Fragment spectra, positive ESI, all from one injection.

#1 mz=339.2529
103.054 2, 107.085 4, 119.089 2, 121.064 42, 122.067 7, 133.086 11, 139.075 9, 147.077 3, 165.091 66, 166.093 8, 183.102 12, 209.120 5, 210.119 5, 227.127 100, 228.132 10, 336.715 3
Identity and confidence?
Tentatively CC(C)(C)CC(C)(C)c1ccc(OCCOCCOCCO)cc1 (C20H34O4, [M+H]+). (p = 0.67). Retention time: 334 s.
Possible structures for C20H34O4 [M+H]+ (probability): 0.67 CC(C)(C)CC(C)(C)c1ccc(OCCOCCOCCO)cc1; 0.03 CCCCCC(C)(C)c1ccc(OCCOCCOCCO)cc1; 0.30 something else
Annotated peaks: 227.127: C12H19O4+ (C8H16 lost); 183.102: C10H15O3+ (C10H20O lost); 165.091: C10H13O2+ (C10H22O2 lost); 139.075: C8H11O2+; 121.064: C8H9O+; 107.085: C8H11+

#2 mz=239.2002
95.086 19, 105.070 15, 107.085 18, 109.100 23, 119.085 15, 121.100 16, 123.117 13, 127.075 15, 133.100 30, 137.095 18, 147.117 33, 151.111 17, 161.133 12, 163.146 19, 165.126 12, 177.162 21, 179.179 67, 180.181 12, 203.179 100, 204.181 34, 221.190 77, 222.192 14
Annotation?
C15H27O2+; most likely C15H26O2 as [M+H]+. No structure assigned. (p = 0.78). Retention time: 351 s.
Annotated peaks: 221.190: C15H25O+ (H2O lost); 203.179: C15H23+ (2 H2O lost); 179.179: C13H23+ (C2H4O2 lost); 161.133: C12H17+ (C3H10O2 lost); 151.111: C10H15O+ (C5H12O lost); 137.095: C9H13O+ (C6H14O lost); 127.075: C7H11O2+ (C8H16 lost); 123.117: C9H15+ (C6H12O2 lost); 119.085: C9H11+ (C6H16O2 lost); 109.100: C8H13+ (C7H14O2 lost); 107.085: C8H11+ (C7H16O2 lost); 105.070: C8H9+ (C7H18O2 lost); 95.086: C7H11+ (C8H16O2 lost)

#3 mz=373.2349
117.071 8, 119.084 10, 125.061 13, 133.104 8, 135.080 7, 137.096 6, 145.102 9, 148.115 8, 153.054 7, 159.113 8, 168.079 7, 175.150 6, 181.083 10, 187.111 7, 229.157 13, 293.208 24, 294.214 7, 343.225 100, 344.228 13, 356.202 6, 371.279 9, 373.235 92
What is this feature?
Ion formula probably C21H34NaO4+. (p = 0.86). Retention time: 359 s.
Annotated peaks: 373.235: C21H34NaO4+ precursor; 343.225: C20H32NaO3+ (CH2O lost); 293.208: C16H30NaO3+ (C5H4O lost); 187.111: C13H15O+ (C8H19NaO3 lost); 181.083: C8H14NaO3+ (C13H20O lost); 153.054: C8H9O3+; 145.102: C11H13+; 137.096: C9H13O+; 135.080: C9H11O+; 119.084: C9H11+

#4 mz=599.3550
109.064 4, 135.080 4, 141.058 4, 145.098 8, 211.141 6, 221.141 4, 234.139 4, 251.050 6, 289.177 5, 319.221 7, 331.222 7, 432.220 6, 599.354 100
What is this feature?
The ion is C33H52NaO8+. This ion alone may not settle the call. Retention time: 389 s.

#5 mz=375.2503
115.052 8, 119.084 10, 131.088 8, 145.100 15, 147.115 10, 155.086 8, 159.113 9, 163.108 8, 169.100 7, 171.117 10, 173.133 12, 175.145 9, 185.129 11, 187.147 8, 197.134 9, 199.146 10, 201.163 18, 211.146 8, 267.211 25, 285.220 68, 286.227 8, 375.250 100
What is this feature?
Ion formula probably C21H36NaO4+. This scan alone may not settle the call. (p = 0.79). Retention time: 396 s.
Annotated peaks: 375.250: C21H36NaO4+ precursor; 267.211: C20H27+ (CH9NaO4 lost); 201.163: C15H21+ (C6H15NaO4 lost); 173.133: C13H17+; 171.117: C13H15+; 169.100: C13H13+; 163.108: C9H16NaO+; 155.086: C12H11+; 145.100: C11H13+

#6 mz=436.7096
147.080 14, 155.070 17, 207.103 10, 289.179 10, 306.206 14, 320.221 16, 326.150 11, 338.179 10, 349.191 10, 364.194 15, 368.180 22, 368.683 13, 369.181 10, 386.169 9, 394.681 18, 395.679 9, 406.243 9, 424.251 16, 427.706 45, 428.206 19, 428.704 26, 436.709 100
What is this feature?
Unassigned. Retention time: 441 s.

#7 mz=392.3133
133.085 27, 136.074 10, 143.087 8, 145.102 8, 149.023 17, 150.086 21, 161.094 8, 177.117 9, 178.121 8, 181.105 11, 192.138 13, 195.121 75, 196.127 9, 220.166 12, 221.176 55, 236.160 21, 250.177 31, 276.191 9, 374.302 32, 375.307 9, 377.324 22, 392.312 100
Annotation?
Losses from the precursor: H2O to 374.302. Small ions: 145.102 C11H13+. Candidate ion formulas, none certain: C19H42N3O5+ 0.48. Retention time: 445 s.

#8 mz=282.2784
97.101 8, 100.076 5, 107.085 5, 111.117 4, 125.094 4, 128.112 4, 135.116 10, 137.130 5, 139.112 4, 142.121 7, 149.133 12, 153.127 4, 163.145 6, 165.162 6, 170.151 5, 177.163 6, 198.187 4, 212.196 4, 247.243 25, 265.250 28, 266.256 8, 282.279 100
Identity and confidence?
The ion is C18H36NO+. Retention time: 475 s.

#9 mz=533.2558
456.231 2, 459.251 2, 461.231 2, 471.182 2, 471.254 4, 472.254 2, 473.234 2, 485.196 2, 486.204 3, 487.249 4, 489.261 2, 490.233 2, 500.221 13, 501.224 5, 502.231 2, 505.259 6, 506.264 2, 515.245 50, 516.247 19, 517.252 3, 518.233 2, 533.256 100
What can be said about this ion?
C33H33N4O3+; most likely C33H32N4O3 as [M+H]+. No structure assigned. Class: Tetrapyrroles and derivatives. (p = 0.76). Retention time: 520 s.
Annotated peaks: 533.256: C33H33N4O3+ precursor; 515.245: C33H31N4O2+ (H2O lost); 505.259: C32H33N4O2+ (CO lost); 500.221: C32H28N4O2+•; 487.249: C32H31N4O+ (CH2O2 lost); 485.196: C31H25N4O2+ (C2H8O lost); 471.254: C32H31N4+ (CH2O3 lost); 471.182: C30H23N4O2+ (C3H10O lost)

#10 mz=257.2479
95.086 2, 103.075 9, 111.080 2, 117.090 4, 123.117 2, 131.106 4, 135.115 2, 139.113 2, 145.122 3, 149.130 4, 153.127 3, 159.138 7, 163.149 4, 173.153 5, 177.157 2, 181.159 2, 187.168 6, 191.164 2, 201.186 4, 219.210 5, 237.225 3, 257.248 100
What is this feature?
Ion formula probably C16H33O2+. Retention time: 520 s.

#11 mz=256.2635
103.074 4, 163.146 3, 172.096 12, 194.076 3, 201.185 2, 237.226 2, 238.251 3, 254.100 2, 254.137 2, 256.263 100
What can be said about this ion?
Ion formula probably C16H34NO+. Retention time: 546 s.

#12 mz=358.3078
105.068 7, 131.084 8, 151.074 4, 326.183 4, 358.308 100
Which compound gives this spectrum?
Ion formula probably C22H41NNaO+. This ion alone may not settle the call. (p = 0.81). Retention time: 559 s.
Annotated peaks: 358.308: C22H41NNaO+ precursor; 131.084: C10H11+

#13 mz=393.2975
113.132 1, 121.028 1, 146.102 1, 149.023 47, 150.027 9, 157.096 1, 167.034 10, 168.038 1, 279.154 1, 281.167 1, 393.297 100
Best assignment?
C22H42NaO4+; most likely C22H42O4 as [M+Na]+. No structure assigned. Retention time: 597 s.

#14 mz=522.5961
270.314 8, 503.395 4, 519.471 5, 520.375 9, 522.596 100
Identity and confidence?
Ion formula probably C36H76N+. Retention time: 624 s.

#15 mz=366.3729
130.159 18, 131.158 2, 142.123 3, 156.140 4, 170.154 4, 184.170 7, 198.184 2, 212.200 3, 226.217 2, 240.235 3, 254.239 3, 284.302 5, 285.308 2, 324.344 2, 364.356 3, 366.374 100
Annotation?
C24H48NO+; most likely C24H47NO as [M+H]+. No structure assigned. Class: Fatty Acyls. (p = 0.93). Retention time: 640 s.
Possible structures for C24H47NO [M+H]+ (probability): 0.09 CCCCCCC=CCCCCCCCC(=O)NCCCCCCCC (in silico); 0.07 CCCCCCC=CCCCCCCCC(=O)N(CCCC)CCCC (in silico); 0.84 something else
Annotated peaks: 366.374: C24H48NO+ precursor; 226.217: C14H28NO+ (C10H20 lost); 212.200: C13H26NO+ (C11H22 lost); 198.184: C12H24NO+ (C12H24 lost); 184.170: C11H22NO+ (C13H26 lost); 170.154: C10H20NO+ (C14H28 lost); 142.123: C8H16NO+; 130.159: C8H20N+

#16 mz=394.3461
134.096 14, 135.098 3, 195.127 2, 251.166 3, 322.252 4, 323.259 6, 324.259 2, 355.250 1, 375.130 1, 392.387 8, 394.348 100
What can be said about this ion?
Tentatively DODPA, CC(C)(C)CC(C)(C)c1ccc(Nc2ccc(C(C)(C)CC(C)(C)C)cc2)cc1 (C28H43N, [M+H]+). (p = 0.67). Retention time: 659 s.
Possible structures for C28H43N [M+H]+ (probability): 0.67 DODPA, CC(C)(C)CC(C)(C)c1ccc(Nc2ccc(C(C)(C)CC(C)(C)C)cc2)cc1; 0.12 CCCCCC(C)(C)c1ccc(Nc2ccc(C(C)(C)CCCCC)cc2)cc1; 0.04 CCC(C)(C)C(C)(C)c1ccc(Nc2ccc(C(C)(C)C(C)(C)CC)cc2)cc1; 0.17 something else
Annotated peaks: 394.348: C28H44N+ precursor; 323.259: C23H33N+•; 322.252: C23H32N+ (C5H12 lost); 134.096: C9H12N+

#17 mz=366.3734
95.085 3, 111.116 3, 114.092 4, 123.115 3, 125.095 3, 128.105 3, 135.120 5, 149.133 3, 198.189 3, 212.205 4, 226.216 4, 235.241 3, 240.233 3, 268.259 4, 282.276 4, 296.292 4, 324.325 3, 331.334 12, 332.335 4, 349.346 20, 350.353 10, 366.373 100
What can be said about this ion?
C24H48NO+; most likely C24H47NO as [M+H]+. No structure assigned. (p = 0.77). Retention time: 663 s.
Annotated peaks: 366.373: C24H48NO+ precursor; 349.346: C24H45O+ (NH3 lost); 331.334: C24H43+ (H2O + NH3 lost); 324.325: C21H42NO+ (C3H6 lost); 240.233: C15H30NO+ (C9H18 lost); 235.241: C17H31+ (C7H17NO lost); 226.216: C14H28NO+ (C10H20 lost); 149.133: C11H17+; 125.095: C8H13O+; 114.092: C6H12NO+; 111.116: C8H15+; 95.085: C7H11+

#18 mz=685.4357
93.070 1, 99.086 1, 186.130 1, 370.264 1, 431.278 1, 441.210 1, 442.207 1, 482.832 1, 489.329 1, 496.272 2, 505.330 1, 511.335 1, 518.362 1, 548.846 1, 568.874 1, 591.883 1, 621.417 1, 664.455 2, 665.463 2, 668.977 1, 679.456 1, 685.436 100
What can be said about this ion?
Ion formula probably C42H63NaO4P+. This ion alone may not settle the call. Retention time: 673 s.

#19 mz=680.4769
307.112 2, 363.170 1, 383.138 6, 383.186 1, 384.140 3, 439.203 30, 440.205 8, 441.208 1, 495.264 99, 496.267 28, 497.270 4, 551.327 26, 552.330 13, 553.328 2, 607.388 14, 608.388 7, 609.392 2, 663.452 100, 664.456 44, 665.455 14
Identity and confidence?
Likely Tris(2,4-di-tert-butylphenyl)phosphate, CC(C)(C)c1ccc(OP(=O)(Oc2ccc(C(C)(C)C)cc2C(C)(C)C)Oc2ccc(C(C)(C)C)cc2C(C)(C)C)c(C(C)(C)C)c1 (C42H63O4P, [M+NH4]+). (p = 0.84). Retention time: 676 s.
Possible structures for C42H63O4P [M+NH4]+ (probability): 0.84 Tris(2,4-di-tert-butylphenyl)phosphate, CC(C)(C)c1ccc(OP(=O)(Oc2ccc(C(C)(C)C)cc2C(C)(C)C)Oc2ccc(C(C)(C)C)cc2C(C)(C)C)c(C(C)(C)C)c1; 0.16 something else
Annotated peaks: 663.452: C42H64O4P+ (NH3 lost); 607.388: C38H56O4P+ (C4H11N lost); 551.327: C34H48O4P+ (C8H19N lost); 495.264: C30H40O4P+ (C12H27N lost); 439.203: C26H32O4P+; 383.138: C22H24O4P+

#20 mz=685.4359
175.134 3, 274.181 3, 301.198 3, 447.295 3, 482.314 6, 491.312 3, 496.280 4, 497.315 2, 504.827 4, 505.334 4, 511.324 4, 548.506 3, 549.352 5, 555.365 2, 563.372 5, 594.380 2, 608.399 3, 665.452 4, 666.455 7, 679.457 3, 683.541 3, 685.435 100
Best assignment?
Ion formula probably C42H63NaO4P+. This ion alone may not settle the call. Retention time: 709 s.

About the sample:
Organism or sample type: Cyanobacteria
Mass spectrometer: maXis
Project: Cyanobacteria Plate 32 33 34
Tags: cyanobacterial extracts
MassIVE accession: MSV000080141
